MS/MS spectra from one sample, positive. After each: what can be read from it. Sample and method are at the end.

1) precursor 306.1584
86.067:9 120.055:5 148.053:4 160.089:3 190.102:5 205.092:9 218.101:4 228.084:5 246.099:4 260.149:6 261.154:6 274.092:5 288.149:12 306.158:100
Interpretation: By mass alone: 120.055 C6H6N3+. No formula scored well. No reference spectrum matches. Eluted at 151 s.

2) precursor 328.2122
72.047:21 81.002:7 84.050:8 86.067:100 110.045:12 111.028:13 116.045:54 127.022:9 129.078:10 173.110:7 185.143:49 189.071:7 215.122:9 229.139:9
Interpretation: No formula scored well. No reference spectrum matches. Eluted at 134 s.

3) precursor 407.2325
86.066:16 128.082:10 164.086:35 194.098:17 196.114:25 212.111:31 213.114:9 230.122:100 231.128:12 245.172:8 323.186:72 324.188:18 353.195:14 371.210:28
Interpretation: Neutral losses: 2 H2O to 371.210. By mass alone: 128.082 C5H10N3O+. No formula scored well. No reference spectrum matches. Eluted at 123 s.

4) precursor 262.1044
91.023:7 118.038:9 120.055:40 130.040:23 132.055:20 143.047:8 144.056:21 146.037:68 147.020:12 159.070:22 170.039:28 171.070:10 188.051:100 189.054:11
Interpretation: Tentative composition C10H12N7O2+. A better scan would help confirm this. Eluted at 101 s.

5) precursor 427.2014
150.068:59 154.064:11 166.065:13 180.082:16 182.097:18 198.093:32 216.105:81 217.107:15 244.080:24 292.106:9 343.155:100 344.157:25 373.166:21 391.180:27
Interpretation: Neutral losses: 2 H2O to 391.180. Tentative formulas, best first: C19H31N4O5S+ (100% of fragment height). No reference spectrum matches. Eluted at 128 s.

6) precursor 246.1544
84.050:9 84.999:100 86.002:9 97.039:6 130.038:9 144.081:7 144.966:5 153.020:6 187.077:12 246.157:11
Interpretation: By mass alone: 97.039 C4H5N2O+. No formula scored well. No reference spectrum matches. Eluted at 102 s.

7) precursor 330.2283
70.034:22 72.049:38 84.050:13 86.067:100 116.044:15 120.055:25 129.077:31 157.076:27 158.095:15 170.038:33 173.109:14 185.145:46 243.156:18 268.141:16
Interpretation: Tentative composition C17H32NO5+. A better scan would help confirm this. Some main peaks are unassigned, so the spectrum may be mixed. Eluted at 156 s.

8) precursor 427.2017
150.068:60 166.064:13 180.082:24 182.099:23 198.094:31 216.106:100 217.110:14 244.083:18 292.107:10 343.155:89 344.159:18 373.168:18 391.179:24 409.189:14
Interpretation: Neutral losses: H2O to 409.189, 2 H2O to 391.179, 3 H2O to 373.168. Tentative formulas, best first: C19H31N4O5S+ (93% of fragment height). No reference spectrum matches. Eluted at 125 s.

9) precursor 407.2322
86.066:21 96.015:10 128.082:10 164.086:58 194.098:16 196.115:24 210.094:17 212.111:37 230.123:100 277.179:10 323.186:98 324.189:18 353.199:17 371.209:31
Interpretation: Neutral losses: 2 H2O to 371.209, 3 H2O to 353.199. No formula scored well. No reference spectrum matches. Eluted at 129 s.

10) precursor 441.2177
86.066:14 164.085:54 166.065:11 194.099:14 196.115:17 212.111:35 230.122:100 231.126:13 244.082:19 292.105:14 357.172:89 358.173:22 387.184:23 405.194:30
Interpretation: Neutral losses: 2 H2O to 405.194, 3 H2O to 387.184. No formula scored well. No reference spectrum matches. Eluted at 158 s.

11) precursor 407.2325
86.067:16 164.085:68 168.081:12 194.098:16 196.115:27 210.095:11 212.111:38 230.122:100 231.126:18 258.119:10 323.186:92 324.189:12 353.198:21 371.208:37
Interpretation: No formula scored well. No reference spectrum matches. Eluted at 125 s.

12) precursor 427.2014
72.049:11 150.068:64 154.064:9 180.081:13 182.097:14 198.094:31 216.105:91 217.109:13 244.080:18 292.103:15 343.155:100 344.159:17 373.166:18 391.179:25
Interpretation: Neutral losses: 2 H2O to 391.179. Tentative formulas, best first: C19H31N4O5S+ (87% of fragment height). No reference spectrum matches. Eluted at 130 s.

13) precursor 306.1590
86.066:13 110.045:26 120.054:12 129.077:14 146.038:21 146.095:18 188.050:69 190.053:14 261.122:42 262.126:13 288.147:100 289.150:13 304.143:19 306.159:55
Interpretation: Neutral losses: H2O to 288.147. No formula scored well. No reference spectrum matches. Eluted at 147 s.

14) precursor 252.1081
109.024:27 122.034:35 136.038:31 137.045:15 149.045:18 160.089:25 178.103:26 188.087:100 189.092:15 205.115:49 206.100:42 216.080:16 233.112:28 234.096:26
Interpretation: Neutral losses: H2O to 234.096. By mass alone: 122.034 C5H4N3O+. No formula scored well. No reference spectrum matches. Eluted at 150 s.

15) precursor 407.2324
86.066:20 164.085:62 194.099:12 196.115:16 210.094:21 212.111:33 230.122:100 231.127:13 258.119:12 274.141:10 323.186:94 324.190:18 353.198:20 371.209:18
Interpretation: Neutral losses: 2 H2O to 371.209. No formula scored well. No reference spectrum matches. Eluted at 148 s.

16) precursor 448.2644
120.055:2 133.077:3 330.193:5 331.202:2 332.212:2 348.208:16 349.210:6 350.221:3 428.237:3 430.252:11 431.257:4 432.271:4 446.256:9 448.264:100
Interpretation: Neutral losses: H2O to 430.252. By mass alone: 120.055 C6H6N3+. No formula scored well. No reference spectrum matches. Eluted at 211 s.

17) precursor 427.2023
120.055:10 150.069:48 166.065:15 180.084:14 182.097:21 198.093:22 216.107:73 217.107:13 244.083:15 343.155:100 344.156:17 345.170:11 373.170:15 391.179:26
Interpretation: Neutral losses: 2 H2O to 391.179, 3 H2O to 373.170. By mass alone: 120.055 C6H6N3+. No formula scored well. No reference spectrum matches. Eluted at 124 s.

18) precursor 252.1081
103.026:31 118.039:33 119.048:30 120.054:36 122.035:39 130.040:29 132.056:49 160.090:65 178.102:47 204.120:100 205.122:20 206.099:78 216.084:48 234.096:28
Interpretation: Neutral losses: H2O to 234.096. By mass alone: 122.035 C5H4N3O+. No formula scored well. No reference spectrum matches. Eluted at 153 s.

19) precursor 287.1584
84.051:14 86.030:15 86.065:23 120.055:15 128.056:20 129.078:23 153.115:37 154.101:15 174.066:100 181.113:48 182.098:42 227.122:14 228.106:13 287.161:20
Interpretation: By mass alone: 120.055 C6H6N3+. No formula scored well. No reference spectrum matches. Eluted at 155 s.

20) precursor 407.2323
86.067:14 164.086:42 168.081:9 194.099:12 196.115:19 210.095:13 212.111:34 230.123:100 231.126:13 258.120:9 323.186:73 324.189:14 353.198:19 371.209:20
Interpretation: Neutral losses: 2 H2O to 371.209. No formula scored well. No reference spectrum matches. Eluted at 146 s.

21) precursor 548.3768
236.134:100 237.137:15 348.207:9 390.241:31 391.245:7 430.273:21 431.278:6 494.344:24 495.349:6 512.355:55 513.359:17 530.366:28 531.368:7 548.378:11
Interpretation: Neutral losses: H2O to 530.366, 2 H2O to 512.355, 3 H2O to 494.344. No formula scored well. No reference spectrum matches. Eluted at 209 s.

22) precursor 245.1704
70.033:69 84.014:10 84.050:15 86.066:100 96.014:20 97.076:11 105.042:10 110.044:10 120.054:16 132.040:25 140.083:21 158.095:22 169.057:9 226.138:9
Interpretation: No formula scored well. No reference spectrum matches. Eluted at 153 s.

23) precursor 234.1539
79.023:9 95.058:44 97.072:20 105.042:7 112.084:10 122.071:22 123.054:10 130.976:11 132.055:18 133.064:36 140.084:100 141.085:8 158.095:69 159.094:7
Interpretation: No formula scored well. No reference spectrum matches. Eluted at 103 s.

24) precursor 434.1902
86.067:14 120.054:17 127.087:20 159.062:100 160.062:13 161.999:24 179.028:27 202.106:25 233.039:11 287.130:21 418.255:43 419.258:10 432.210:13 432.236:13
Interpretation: By mass alone: 127.087 C6H11N2O+. No formula scored well. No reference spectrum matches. Eluted at 189 s.

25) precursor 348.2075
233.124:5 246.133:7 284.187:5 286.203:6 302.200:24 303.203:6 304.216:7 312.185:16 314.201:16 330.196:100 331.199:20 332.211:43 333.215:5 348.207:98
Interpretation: Neutral losses: H2O to 330.196, 2 H2O to 312.185, CH2O2 to 302.200. No formula scored well. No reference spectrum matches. Eluted at 199 s.

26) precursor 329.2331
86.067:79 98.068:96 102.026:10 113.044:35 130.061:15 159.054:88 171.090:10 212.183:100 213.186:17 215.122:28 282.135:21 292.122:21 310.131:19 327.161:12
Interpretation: No formula scored well. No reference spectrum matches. Eluted at 193 s.

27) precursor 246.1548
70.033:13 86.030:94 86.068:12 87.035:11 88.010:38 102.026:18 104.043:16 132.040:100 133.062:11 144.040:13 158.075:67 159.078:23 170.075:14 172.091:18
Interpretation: No formula scored well. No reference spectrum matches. Eluted at 158 s.

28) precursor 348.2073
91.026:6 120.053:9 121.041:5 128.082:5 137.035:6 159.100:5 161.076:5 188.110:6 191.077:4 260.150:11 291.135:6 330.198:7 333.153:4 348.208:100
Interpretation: No formula scored well. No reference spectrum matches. Eluted at 190 s.

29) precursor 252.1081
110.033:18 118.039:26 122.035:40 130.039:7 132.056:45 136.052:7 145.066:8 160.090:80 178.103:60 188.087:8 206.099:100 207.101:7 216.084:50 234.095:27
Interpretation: By mass alone: 130.039 C7H4N3+, 122.035 C5H4N3O+. No formula scored well. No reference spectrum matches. Eluted at 152 s.

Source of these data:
Source: Cortinarius anomalus
Mass spectrometer: impact HD
Sample: setting: wild collected, mushroom festival, rural; material: mushroom fruiting body tissue; extract: methanol
Data set: Mount Pisgah Mushrooms 2019 Samples
